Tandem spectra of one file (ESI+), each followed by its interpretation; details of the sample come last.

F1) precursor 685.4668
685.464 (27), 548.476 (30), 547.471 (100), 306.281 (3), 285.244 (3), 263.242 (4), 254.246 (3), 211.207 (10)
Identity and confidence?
The ion is C39H66NaO8+. Another ion of the same compound would help confirm this. RT 623 s.

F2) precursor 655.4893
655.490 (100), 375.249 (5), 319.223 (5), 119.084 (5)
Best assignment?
Tentative composition C39H68NaO6+. A better scan would help confirm this. RT 626 s.

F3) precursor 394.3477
394.347 (100, C28H44N+ (precursor)), 324.263 (1), 323.258 (4), 322.253 (4, C23H32N+ (loss of C5H12)), 135.100 (1), 134.097 (11, C9H12N+)
Annotation?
Likely DODPA, CC(C)(C)CC(C)(C)c1ccc(Nc2ccc(C(C)(C)CC(C)(C)C)cc2)cc1 (C28H43N, [M+H]+). Estimated probability 0.71. RT 629 s.
Ranked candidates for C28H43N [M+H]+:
DODPA, CC(C)(C)CC(C)(C)c1ccc(Nc2ccc(C(C)(C)CC(C)(C)C)cc2)cc1: 0.71
CCCCCC(C)(C)c1ccc(Nc2ccc(C(C)(C)CCCCC)cc2)cc1: 0.12
CCC(C)(C)C(C)(C)c1ccc(Nc2ccc(C(C)(C)C(C)(C)CC)cc2)cc1: 0.04
not listed: 0.13

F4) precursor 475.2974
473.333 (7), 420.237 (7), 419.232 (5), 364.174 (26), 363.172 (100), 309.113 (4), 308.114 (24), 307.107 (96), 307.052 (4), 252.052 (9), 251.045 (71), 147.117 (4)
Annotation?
Tentative composition C28H44O4P+. The call may need more than this one scan. RT 630 s.

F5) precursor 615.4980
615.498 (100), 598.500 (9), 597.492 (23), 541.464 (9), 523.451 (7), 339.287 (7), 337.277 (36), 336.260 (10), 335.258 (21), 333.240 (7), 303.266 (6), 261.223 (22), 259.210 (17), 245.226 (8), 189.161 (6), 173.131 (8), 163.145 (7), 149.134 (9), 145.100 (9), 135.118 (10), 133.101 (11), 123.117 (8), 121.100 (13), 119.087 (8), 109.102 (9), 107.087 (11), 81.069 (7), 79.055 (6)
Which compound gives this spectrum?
The ion is C39H67O5+. A better scan would help confirm this. RT 631 s.

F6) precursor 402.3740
402.372 (100, C27H48NO+ (precursor)), 151.094 (6), 150.092 (73, C9H12NO+), 133.084 (7), 132.079 (8)
Which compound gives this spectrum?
Likely formula C27H47NO ([M+H]+, ion C27H48NO+). Estimated probability 0.78. RT 632 s.
Ranked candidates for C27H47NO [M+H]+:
N-octadecyl-3-phenylpropanamide, CCCCCCCCCCCCCCCCCCNC(=O)CCc1ccccc1: 0.18
CCCCCCCCCCCCCCCCCCNC(=O)c1ccc(CC)cc1 (in silico): 0.11
not listed: 0.71

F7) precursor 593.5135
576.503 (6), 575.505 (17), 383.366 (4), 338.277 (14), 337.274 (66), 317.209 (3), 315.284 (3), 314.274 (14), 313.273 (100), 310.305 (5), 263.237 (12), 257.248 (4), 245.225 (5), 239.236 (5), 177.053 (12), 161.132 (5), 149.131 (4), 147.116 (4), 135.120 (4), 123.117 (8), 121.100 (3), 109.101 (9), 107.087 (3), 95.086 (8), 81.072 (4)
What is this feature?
The ion is C37H69O5+. RT 637 s.

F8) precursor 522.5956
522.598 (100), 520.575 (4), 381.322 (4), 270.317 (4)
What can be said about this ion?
The ion is C36H76N+. A better scan would help confirm this. RT 638 s.

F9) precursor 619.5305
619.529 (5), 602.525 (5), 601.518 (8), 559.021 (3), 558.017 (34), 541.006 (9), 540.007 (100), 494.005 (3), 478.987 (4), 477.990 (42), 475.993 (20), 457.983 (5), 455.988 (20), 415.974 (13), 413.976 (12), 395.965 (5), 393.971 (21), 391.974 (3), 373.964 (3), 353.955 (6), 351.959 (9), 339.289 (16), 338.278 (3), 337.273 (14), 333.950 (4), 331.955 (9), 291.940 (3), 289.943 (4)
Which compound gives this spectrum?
Tentative composition C39H71O5+. Much of the strong signal is not assigned to this ion. RT 640 s.

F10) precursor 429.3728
429.373 (17, C29H49O2+ (precursor)), 289.215 (3), 275.200 (3), 247.170 (4), 233.153 (5, C15H21O2+), 219.140 (8), 206.124 (5), 205.122 (17, C13H17O2+), 201.127 (4), 191.106 (15, C12H15O2+), 187.110 (4), 177.091 (15, C11H13O2+), 175.113 (5, C12H15O+), 167.071 (4), 166.095 (8), 165.091 (100, C10H13O2+), 163.112 (17, C11H15O+), 151.076 (5, C9H11O2+), 149.097 (13, C10H13O+), 139.074 (3), 137.096 (4, C9H13O+), 135.079 (3)
Annotation?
Likely formula C29H48O2 ([M+H]+, ion C29H49O2+). Estimated probability 0.72. RT 644 s.
Ranked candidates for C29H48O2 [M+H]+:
C=C(C)CCCC(C)CCCC(C)CCCC1(C)CCc2c(C)c(O)c(C)c(C)c2O1: 0.30
C=C(C)C(CCC(C)CCCC(C)C)CCC1(C)CCc2c(C)c(O)c(C)c(C)c2O1: 0.03
not listed: 0.67

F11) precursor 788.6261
786.510 (4), 786.017 (6), 785.514 (9), 628.580 (8), 627.575 (22), 626.572 (53, C38H76NO5+), 610.567 (11), 609.565 (46), 608.562 (100, C38H74NO4+), 591.557 (8), 590.551 (17, C38H72NO3+), 572.540 (3), 370.327 (3), 328.320 (11), 316.285 (4), 299.275 (3), 298.274 (17), 281.267 (10), 280.265 (35, C18H34NO+), 263.241 (5), 262.253 (24, C18H32N+), 250.252 (3), 245.227 (7, C18H29+), 184.073 (10, C9H12O4+•)
What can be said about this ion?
A weak lead: HexCer 38:1;O4, C44H85NO10, [M+H]+. Estimated probability 0.63. RT 646 s.

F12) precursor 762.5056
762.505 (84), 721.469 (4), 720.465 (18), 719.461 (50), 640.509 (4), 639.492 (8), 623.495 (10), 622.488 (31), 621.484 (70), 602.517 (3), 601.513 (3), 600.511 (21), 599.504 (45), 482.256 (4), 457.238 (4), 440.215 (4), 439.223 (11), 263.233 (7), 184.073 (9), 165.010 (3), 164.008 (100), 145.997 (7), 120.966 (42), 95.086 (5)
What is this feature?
The ion is C41H74NNaO8P+. RT 647 s.

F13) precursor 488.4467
488.446 (24, C32H58NO2+ (precursor)), 138.092 (20, C8H12NO+), 122.067 (5), 121.065 (100, C8H9O+)
Identity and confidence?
[M+H]+ of C32H57NO2; a weak lead is N-Tetracosanoyltyramine, CCCCCCCCCCCCCCCCCCCCCCCC(=O)NCCc1ccc(O)cc1 or something close to it. Estimated probability 0.68. RT 648 s.
Ranked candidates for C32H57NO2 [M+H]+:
N-Tetracosanoyltyramine, CCCCCCCCCCCCCCCCCCCCCCCC(=O)NCCc1ccc(O)cc1: 0.68
not listed: 0.32

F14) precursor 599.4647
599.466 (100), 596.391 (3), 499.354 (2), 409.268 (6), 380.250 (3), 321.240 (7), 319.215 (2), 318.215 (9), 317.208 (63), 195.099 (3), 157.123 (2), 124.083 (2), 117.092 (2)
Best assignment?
Likely formula C36H64O5 ([M+Na]+, ion C36H64NaO5+). RT 657 s.

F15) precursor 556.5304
556.532 (13, C34H70NO4+ (precursor)), 540.518 (5), 539.525 (33), 538.520 (100, C34H68NO3+ (loss of H2O)), 521.503 (6), 520.506 (18), 319.302 (6), 318.299 (19), 301.294 (13), 300.290 (72, C18H38NO2+), 283.286 (13), 282.279 (82, C18H36NO+), 280.266 (4), 270.276 (9), 266.253 (3), 265.255 (16), 264.270 (54, C18H34N+), 256.264 (18, C16H34NO+), 252.267 (9), 109.101 (4), 97.102 (3)
Which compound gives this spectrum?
Likely the lipid Cer 34:0;O3 (C34H69NO4, [M+H]+). Estimated probability 0.80. RT 659 s.

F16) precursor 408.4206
408.422 (100, C27H54NO+ (precursor)), 380.413 (2), 324.328 (2), 242.282 (3), 186.223 (3, C12H28N+), 161.129 (2), 157.144 (3), 156.139 (22, C9H18NO+), 149.129 (2), 147.112 (2), 135.118 (4), 107.085 (3, C8H11+), 72.046 (3)
What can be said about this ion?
Likely formula C27H53NO ([M+H]+, ion C27H54NO+). A better scan would help confirm this. Estimated probability 0.73. RT 662 s.

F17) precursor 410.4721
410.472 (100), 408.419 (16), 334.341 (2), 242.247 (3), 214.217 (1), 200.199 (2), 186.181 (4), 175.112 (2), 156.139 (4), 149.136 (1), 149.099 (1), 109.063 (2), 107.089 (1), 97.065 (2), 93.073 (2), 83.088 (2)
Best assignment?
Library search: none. No formula scored well. Low-mass fragments fit 156.139 C9H18NO+, 97.065 C6H9O+. RT 666 s.

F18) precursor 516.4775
516.478 (40, C34H62NO2+ (precursor)), 396.416 (3), 139.094 (3), 138.091 (30, C8H12NO+), 122.067 (8), 121.065 (100, C8H9O+)
Best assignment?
[M+H]+ of C34H61NO2; a weak lead is N-[2-(4-hydroxyphenyl)ethyl]hexacosanamide, CCCCCCCCCCCCCCCCCCCCCCCCCC(=O)NCCc1ccc(O)cc1 or something close to it. Likely class: Phenols. Estimated probability 0.57. RT 681 s.
Ranked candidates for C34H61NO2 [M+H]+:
N-[2-(4-hydroxyphenyl)ethyl]hexacosanamide, CCCCCCCCCCCCCCCCCCCCCCCCCC(=O)NCCc1ccc(O)cc1: 0.57
not listed: 0.43

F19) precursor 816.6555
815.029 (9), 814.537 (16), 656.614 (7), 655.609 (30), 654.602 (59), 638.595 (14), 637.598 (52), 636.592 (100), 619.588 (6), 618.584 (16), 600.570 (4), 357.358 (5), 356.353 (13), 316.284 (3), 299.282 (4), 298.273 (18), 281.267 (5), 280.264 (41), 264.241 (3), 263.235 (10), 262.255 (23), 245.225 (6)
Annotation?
The ion is C46H90NO10+. RT 681 s.

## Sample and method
Source given for the study: food metagenome
Mass spectrometer: maXis
Study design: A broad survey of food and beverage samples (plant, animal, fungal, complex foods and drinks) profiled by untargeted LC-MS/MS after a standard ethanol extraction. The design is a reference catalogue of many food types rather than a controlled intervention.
This injection: method: C18 reverse phase UHPLC, ESI positive, Bruker maXis impact HD; extract: ethanol-water (19:1); setting: solid material, frozen; food category: food_source_plant; material: Rice_raw_brown
Dataset: GFOP - Food - Beverage - Data set 1
